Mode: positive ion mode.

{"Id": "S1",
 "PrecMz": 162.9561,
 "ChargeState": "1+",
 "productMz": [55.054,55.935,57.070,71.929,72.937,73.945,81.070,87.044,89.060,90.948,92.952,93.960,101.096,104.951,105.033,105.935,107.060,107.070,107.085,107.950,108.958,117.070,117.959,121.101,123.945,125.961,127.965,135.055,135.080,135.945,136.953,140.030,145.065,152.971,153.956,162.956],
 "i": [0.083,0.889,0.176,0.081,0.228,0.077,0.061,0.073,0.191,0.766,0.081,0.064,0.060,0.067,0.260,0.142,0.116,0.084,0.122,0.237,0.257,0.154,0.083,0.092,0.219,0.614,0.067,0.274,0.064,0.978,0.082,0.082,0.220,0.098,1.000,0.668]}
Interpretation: Reads as inorganic or metal-containing ion. Estimated probability 0.80. RT = 3.8 min

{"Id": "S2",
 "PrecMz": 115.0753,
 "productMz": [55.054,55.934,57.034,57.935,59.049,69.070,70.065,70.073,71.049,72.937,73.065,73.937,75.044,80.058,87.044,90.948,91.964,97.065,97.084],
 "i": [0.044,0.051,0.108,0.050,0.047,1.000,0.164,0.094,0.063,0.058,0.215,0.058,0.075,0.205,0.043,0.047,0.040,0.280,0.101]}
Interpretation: Losses from the precursor: H2O to 97.065, C2H2O to 73.065, CH2O2 to 69.070. Small ions: 97.065 C6H9O+, 75.044 C3H7O2+, 73.065 C4H9O+, 71.049 C4H7O+, 70.065 C4H8N+, 69.070 C5H9+, 57.034 C3H5O+. Often a marker: 70.065 (proline immonium); isomers are possible. RT = 3.8 min

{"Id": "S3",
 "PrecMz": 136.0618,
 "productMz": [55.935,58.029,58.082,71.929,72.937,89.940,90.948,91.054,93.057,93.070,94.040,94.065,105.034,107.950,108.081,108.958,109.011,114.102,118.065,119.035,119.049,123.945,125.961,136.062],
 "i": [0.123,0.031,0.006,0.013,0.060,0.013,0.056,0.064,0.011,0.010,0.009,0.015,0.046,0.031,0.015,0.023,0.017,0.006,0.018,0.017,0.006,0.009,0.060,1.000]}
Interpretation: Composition C5H6N5+; not identified further. RT = 3.8 min

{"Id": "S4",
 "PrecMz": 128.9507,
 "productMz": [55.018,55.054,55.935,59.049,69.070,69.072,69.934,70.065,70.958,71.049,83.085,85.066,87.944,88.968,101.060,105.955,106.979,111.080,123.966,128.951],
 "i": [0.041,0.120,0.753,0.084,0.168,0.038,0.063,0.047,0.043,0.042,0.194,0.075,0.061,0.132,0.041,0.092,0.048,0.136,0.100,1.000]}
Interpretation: Likely iron adduct ion: FeC2H3NO2+. Estimated probability 0.97. RT = 3.8 min

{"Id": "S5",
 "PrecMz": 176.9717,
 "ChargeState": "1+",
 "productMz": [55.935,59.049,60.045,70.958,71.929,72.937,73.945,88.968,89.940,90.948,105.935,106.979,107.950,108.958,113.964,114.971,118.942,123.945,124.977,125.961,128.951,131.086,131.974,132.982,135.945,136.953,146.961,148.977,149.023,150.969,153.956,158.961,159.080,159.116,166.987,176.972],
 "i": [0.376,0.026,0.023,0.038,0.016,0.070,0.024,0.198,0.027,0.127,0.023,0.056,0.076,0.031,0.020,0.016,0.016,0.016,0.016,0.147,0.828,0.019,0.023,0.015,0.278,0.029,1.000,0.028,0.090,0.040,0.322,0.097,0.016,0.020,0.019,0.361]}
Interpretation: Reads as inorganic or metal-containing ion. Estimated probability 0.80. RT = 3.9 min

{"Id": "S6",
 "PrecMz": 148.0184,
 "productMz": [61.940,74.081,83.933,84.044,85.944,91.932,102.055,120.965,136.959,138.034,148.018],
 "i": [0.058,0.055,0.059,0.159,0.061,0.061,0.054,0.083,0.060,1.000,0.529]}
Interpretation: No annotation. RT = 3.8 min

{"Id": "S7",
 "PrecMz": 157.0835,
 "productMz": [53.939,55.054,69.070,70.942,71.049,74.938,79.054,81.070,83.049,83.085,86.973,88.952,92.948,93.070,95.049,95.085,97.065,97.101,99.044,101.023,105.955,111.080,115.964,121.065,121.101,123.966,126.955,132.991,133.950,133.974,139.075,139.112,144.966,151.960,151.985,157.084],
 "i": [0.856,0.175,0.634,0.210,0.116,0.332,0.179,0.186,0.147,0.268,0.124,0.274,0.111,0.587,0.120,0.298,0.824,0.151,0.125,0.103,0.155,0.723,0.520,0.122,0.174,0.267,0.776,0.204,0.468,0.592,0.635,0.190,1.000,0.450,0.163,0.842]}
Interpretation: Composition C6H14NaO3+; not identified further. Another ion of the same compound would help confirm this. Some main peaks are unassigned, so the spectrum may be mixed. RT = 3.8 min

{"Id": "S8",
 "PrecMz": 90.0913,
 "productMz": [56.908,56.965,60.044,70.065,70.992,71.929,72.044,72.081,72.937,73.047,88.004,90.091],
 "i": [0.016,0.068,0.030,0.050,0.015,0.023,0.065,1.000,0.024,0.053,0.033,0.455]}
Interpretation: Tentatively Dimethylethanolamine, CN(C)CCO or a related isomer (C4H11NO, [M+H]+). Likely class: Organonitrogen compounds. Estimated probability 0.50. RT = 3.8 min.
Chance of each structure for C4H11NO [M+H]+: Dimethylethanolamine, CN(C)CCO, p=0.47; something else, p=0.53
Assigned peaks: 90.091 = precursor; 72.081 = C4H10N+ loss of H2O

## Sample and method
Sample origin: Komagataella phaffii
Mass spectrometer: Q Exactive HF
Method: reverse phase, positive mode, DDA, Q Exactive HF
Dataset: Komagataella phaffii metabolites RP ACN
